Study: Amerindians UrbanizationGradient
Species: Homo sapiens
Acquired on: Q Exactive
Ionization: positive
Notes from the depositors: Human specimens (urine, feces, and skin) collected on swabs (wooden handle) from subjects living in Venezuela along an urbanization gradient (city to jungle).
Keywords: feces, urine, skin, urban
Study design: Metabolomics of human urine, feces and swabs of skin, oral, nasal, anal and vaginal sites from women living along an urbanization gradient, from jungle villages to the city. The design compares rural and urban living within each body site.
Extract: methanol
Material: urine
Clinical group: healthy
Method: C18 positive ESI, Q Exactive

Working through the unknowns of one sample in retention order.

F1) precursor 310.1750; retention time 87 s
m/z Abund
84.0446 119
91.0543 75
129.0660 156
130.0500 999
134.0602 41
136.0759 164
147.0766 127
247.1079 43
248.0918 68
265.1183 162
Tentative composition C15H24N3O4+. Class: Carboxylic acids and derivatives. Estimated probability 0.89.
Fragment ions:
- 84.0446 C4H6NO+
- 91.0543 C7H7+
- 129.0660 C5H9N2O2+ loss of C10H15NO2
- 130.0500 C5H8NO3+ loss of C10H16N2O
- 134.0602 C8H8NO+ loss of C7H16N2O3
- 136.0759 C8H10NO+ loss of C7H14N2O3
- 147.0766 C5H11N2O3+ loss of C10H13NO
- 247.1079 C13H15N2O3+ loss of C2H9NO
- 265.1183 C13H17N2O4+ loss of C2H7N

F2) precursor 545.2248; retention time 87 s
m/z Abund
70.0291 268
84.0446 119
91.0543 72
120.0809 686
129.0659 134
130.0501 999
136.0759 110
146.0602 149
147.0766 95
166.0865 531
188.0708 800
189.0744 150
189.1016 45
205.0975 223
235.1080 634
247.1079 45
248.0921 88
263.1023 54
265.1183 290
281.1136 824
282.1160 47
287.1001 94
Tentative composition C26H33N4O9+. Estimated probability 0.59.
Fragment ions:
- 70.0291 C3H4NO+
- 84.0446 C4H6NO+
- 91.0543 C7H7+
- 120.0809 C8H10N+
- 129.0659 C5H9N2O2+
- 130.0501 C5H8NO3+
- 136.0759 C8H10NO+
- 146.0602 C9H8NO+
- 147.0766 C5H11N2O3+
- 166.0865 C9H12NO2+
- 188.0708 C11H10NO2+
- 189.1016 C11H13N2O+
- 205.0975 C11H13N2O2+
- 235.1080 C12H15N2O3+
- 247.1079 C13H15N2O3+
- 248.0921 C13H14NO4+
- 263.1023 C13H15N2O4+
- 265.1183 C13H17N2O4+
- 281.1136 C13H17N2O5+
- 287.1001 C10H15N4O6+

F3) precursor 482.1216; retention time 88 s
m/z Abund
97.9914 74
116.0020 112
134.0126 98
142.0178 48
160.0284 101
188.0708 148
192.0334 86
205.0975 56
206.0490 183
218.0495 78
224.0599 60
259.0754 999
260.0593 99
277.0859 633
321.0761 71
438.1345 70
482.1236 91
Ranked ion formulas (unconfirmed): C21H25NO10P+ 0.44. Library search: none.

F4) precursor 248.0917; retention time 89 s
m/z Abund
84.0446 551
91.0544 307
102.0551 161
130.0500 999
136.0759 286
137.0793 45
[M+H-H2O]+ of C13H15NO5; a weak lead is N-Phenylacetylglutamic acid, O=C(O)CCC(NC(=O)Cc1ccccc1)C(=O)O or something close to it. Class: Carboxylic acids and derivatives. Estimated probability 0.63.
Candidates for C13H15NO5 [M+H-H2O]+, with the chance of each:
- N-Phenylacetylglutamic acid, O=C(O)CCC(NC(=O)Cc1ccccc1)C(=O)O (0.45)
- none of these (0.55)
Fragment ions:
- 84.0446 C4H6NO+ loss of C9H8O3
- 91.0544 C7H7+ loss of C6H7NO4
- 102.0551 C4H8NO2+ loss of C9H6O2
- 130.0500 C5H8NO3+ loss of C8H6O
- 136.0759 C8H10NO+ loss of C5H4O3

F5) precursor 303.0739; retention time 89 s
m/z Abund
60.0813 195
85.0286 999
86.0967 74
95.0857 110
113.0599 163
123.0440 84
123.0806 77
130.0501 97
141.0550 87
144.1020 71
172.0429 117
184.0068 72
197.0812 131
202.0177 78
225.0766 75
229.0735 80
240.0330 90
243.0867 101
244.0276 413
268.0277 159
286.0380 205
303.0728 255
[M+K]+ of C13H16N2O4, probably Phenylacetylglutamine, NC(=O)CCC(NC(=O)Cc1ccccc1)C(=O)O. Class: Carboxylic acids and derivatives. This ion alone may not settle the call. Estimated probability 0.88.
Fragment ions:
- 60.0813 C3H10N+
- 85.0286 C4H5O2+
- 86.0967 C5H12N+
- 95.0857 C7H11+
- 113.0599 C6H9O2+ loss of C7H7KN2O2
- 123.0440 C7H7O2+ loss of C6H9KN2O2
- 123.0806 C8H11O+ loss of C5H5KN2O3
- 130.0501 C5H8NO3+ (*C(CCC(N)=O)C(=O)O)
- 141.0550 C7H9O3+ loss of C6H7KN2O
- 144.1020 C7H14NO2+ loss of C6H2KNO2
- 197.0812 C10H13O4+ loss of C3H3KN2
- 229.0735 C11H14KN2O+ loss of C2H2O3
- 303.0728 C13H16KN2O4+ precursor

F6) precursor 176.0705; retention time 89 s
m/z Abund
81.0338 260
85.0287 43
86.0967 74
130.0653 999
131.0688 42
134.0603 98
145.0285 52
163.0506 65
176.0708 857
[M+H]+ of C10H9NO2; a weak lead is Indole-3-acetic acid, O=C(O)Cc1c[nH]c2ccccc12 or something close to it. Class: Indoles and derivatives. Estimated probability 0.52.
Candidates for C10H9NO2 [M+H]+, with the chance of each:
- Indole-3-acetic acid, O=C(O)Cc1c[nH]c2ccccc12 (0.45)
- 1H-indol-3-ylmethyl formate, O=COCc1c[nH]c2ccccc12 (0.04)
- none of these (0.51)
Fragment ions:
- 81.0338 C5H5O+ loss of C5H5NO
- 85.0287 C4H5O2+ loss of C6H5N
- 130.0653 C9H8N+ loss of CH2O2
- 134.0603 C8H8NO+ loss of C2H2O
- 145.0285 C9H5O2+ loss of CH5N
- 176.0708 C10H10NO2+ precursor

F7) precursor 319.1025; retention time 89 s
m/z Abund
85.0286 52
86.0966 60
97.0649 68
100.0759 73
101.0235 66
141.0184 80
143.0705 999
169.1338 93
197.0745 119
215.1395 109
Likely formula C13H18O9 ([M+H]+, ion C13H19O9+). Estimated probability 0.85.
Candidates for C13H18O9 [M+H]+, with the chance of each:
- CCC1OC(C)=C(OC2OC(C(=O)O)C(O)C(O)C2O)C1=O (in silico) (0.11)
- CC1=C(OC2OC(C(=O)O)C(O)C(O)C2O)C(=O)CC(C)O1 (in silico) (0.04)
- none of these (0.85)
Fragment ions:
- 85.0286 C4H5O2+
- 97.0649 C6H9O+
- 101.0235 C4H5O3+
- 141.0184 C6H5O4+ loss of C7H14O5
- 143.0705 C7H11O3+ loss of C6H8O6

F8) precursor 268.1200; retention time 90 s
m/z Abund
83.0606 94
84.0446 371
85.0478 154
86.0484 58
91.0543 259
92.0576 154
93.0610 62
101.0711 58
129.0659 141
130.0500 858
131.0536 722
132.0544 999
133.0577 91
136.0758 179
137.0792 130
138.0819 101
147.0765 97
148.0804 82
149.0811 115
Low-mass fragments fit 130.0500 C5H8NO3+, 101.0711 C4H9N2O+, 91.0543 C7H7+, 84.0446 C4H6NO+, 83.0606 C4H7N2+. Often a marker: 91.0543 (benzyl or tropylium), 84.0446 (glutamate or glutamine fragment); isomers are possible. Formula: undetermined. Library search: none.

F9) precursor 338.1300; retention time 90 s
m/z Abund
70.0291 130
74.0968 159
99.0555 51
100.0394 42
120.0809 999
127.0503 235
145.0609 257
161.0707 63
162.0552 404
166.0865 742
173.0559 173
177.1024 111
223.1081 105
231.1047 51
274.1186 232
Low-mass fragments fit 173.0559 C6H9N2O4+, 145.0609 C5H9N2O3+, 127.0503 C5H7N2O2+, 120.0809 C8H10N+, 99.0555 C4H7N2O+, 74.0968 C4H12N+, 70.0291 C3H4NO+. Often a marker: 120.0809 (phenylalanine immonium); isomers are possible. Formula: undetermined. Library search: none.

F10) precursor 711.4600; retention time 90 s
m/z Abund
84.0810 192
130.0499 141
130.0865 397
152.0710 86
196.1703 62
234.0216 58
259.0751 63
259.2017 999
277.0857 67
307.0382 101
Low-mass fragments fit 152.0710 C8H10NO2+, 130.0499 C5H8NO3+, 84.0810 C5H10N+. Often a marker: 84.0810 (lysine or pipecolate immonium); isomers are possible. Formula: undetermined. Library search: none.

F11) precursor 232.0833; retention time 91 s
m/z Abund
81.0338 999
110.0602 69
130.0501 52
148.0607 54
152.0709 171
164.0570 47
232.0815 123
[M+H]+ of C10H9N5O2; a weak lead is N2-(Furan-2-yl)methyl-guanine, O=c1[nH]c(NCc2ccco2)nc2nc[nH]c12 or something close to it. Estimated probability 0.62.
Candidates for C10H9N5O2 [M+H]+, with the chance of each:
- N2-(Furan-2-yl)methyl-guanine, O=c1[nH]c(NCc2ccco2)nc2nc[nH]c12 (0.49)
- 6-(furan-2-ylmethoxy)-7H-purin-2-amine, Nc1nc(OCc2ccco2)c2[nH]cnc2n1 (0.19)
- 6-(furan-2-ylmethylamino)-7,9-dihydropurin-8-one, O=c1[nH]c2ncnc(NCc3ccco3)c2[nH]1 (0.03)
- 2-amino-9-(furan-2-ylmethyl)-1H-purin-6-one, Nc1nc2c(ncn2Cc2ccco2)c(=O)[nH]1 (0.03)
- none of these (0.26)
Fragment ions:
- 81.0338 C5H5O+ loss of C5H5N5O
- 110.0602 C6H8NO+ loss of C4H2N4O
- 164.0570 C6H6N5O+ loss of C4H4O
- 232.0815 C10H10N5O2+ precursor

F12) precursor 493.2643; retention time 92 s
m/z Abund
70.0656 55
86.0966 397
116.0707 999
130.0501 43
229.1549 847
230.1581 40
Tentative composition C24H37N4O7+. Estimated probability 0.66.
Fragment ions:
- 70.0656 C4H8N+
- 86.0966 C5H12N+
- 116.0707 C5H10NO2+
- 130.0501 C5H8NO3+
- 229.1549 C11H21N2O3+

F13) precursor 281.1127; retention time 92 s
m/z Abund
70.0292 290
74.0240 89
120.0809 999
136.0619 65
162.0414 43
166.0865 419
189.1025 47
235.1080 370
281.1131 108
Tentatively beta-aspartyl-phenylalanine, NC(CC(=O)NC(Cc1ccccc1)C(=O)O)C(=O)O (C13H16N2O5, [M+H]+). Estimated probability 0.62.
Candidates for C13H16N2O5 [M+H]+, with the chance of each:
- beta-aspartyl-phenylalanine, NC(CC(=O)NC(Cc1ccccc1)C(=O)O)C(=O)O (0.62)
- Asp-Phe, NC(CC(=O)O)C(=O)NC(Cc1ccccc1)C(=O)O (0.05)
- none of these (0.33)
Fragment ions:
- 70.0292 C3H4NO+
- 74.0240 C2H4NO2+
- 120.0809 C8H10N+ loss of C5H7NO5
- 166.0865 C9H12NO2+ loss of C4H5NO3
- 189.1025 C11H13N2O+ loss of C2H4O4
- 235.1080 C12H15N2O3+ loss of CH2O2
- 281.1131 C13H17N2O5+ precursor

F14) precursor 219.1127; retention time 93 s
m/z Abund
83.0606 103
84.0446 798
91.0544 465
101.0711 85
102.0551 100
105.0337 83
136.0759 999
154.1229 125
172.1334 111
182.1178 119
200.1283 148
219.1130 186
Likely formula C12H14N2O2 ([M+H]+, ion C12H15N2O2+). Estimated probability 0.85.
Fragment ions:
- 83.0606 C4H7N2+ loss of C8H8O2
- 84.0446 C4H6NO+ loss of C8H9NO
- 91.0544 C7H7+ loss of C5H8N2O2
- 101.0711 C4H9N2O+ loss of C8H6O
- 102.0551 C4H8NO2+ loss of C8H7N
- 105.0337 C7H5O+ loss of C5H10N2O
- 136.0759 C8H10NO+ loss of C4H5NO
- 219.1130 C12H15N2O2+ precursor

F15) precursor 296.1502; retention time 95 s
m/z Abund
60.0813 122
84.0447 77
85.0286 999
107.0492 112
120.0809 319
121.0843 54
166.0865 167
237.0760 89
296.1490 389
Likely formula C15H21NO5 ([M+H]+, ion C15H22NO5+). Estimated probability 0.76.
Candidates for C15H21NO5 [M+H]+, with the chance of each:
- 4-hydroxyphenylacetoylcarnitine, C[N+](C)(C)CC(CC(=O)[O-])OC(=O)Cc1ccc(O)cc1 (0.25)
- C[N+](C)(C)CC(CC(=O)[O-])OC(=O)Cc1cccc(O)c1 (in silico) (0.03)
- none of these (0.72)
Fragment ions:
- 60.0813 C3H10N+
- 84.0447 C4H6NO+
- 85.0286 C4H5O2+
- 107.0492 C7H7O+ loss of C8H15NO4
- 120.0809 C8H10N+ loss of C7H12O5
- 166.0865 C9H12NO2+ loss of C6H10O3
- 237.0760 C12H13O5+ loss of C3H9N
- 296.1490 C15H22NO5+ precursor

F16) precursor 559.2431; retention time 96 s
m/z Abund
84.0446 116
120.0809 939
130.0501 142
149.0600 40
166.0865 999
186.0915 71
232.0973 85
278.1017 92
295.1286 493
Low-mass fragments fit 130.0501 C5H8NO3+, 120.0809 C8H10N+, 84.0446 C4H6NO+. Often a marker: 120.0809 (phenylalanine immonium); isomers are possible. Formula: undetermined. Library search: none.

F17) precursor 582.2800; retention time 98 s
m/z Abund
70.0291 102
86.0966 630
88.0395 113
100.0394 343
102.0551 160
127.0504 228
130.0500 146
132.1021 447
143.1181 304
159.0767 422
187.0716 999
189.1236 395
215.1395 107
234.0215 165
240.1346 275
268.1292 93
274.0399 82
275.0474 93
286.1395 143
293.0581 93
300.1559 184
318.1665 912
Low-mass fragments fit 159.0767 C6H11N2O3+, 130.0500 C5H8NO3+, 127.0504 C5H7N2O2+, 102.0551 C4H8NO2+, 100.0394 C4H6NO2+, 88.0395 C3H6NO2+, 86.0966 C5H12N+, 70.0291 C3H4NO+. Often a marker: 86.0966 (leucine or isoleucine immonium); isomers are possible. Formula: undetermined. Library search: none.

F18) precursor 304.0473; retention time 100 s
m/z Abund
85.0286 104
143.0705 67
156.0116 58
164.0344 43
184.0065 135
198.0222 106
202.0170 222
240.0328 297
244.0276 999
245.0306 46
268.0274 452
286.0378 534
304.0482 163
Likely formula C11H13NO7S ([M+H]+, ion C11H14NO7S+). Estimated probability 0.75.
Fragment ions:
- 85.0286 C4H5O2+
- 143.0705 C7H11O3+ loss of C4H3NO4S
- 156.0116 C6H6NO2S+ loss of C5H8O5
- 164.0344 C8H6NO3+ loss of C3H8O4S
- 184.0065 C7H6NO3S+ loss of C4H8O4
- 198.0222 C8H8NO3S+ loss of C3H6O4
- 202.0170 C7H8NO4S+ loss of C4H6O3
- 240.0328 C10H10NO4S+ loss of CH2O2 + H2O
- 244.0276 C9H10NO5S+ loss of C2H4O2
- 268.0274 C11H10NO5S+ loss of 2 H2O
- 286.0378 C11H12NO6S+ loss of H2O
- 304.0482 C11H14NO7S+ precursor

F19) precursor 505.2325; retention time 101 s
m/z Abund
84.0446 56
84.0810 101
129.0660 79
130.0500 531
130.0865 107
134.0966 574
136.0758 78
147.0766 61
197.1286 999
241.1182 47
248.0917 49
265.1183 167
Low-mass fragments fit 147.0766 C5H11N2O3+, 134.0966 C9H12N+, 130.0500 C5H8NO3+, 129.0660 C5H9N2O2+, 84.0810 C5H10N+, 84.0446 C4H6NO+. Formula: undetermined. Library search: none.

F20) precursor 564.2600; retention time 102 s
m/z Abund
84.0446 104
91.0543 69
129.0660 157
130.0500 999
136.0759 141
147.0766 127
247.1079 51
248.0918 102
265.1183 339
Low-mass fragments fit 147.0766 C5H11N2O3+, 130.0500 C5H8NO3+, 129.0660 C5H9N2O2+, 91.0543 C7H7+, 84.0446 C4H6NO+. Formula: undetermined. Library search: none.

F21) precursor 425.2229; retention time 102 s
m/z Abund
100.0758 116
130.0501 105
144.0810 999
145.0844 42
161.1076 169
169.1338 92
Low-mass fragments fit 161.1076 C10H13N2+, 144.0810 C10H10N+, 130.0501 C5H8NO3+. Formula: undetermined. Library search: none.

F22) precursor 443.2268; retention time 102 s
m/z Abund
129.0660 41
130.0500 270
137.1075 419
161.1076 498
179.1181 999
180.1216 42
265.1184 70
Low-mass fragments fit 161.1076 C10H13N2+, 137.1075 C8H13N2+, 130.0500 C5H8NO3+. Formula: undetermined. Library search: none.
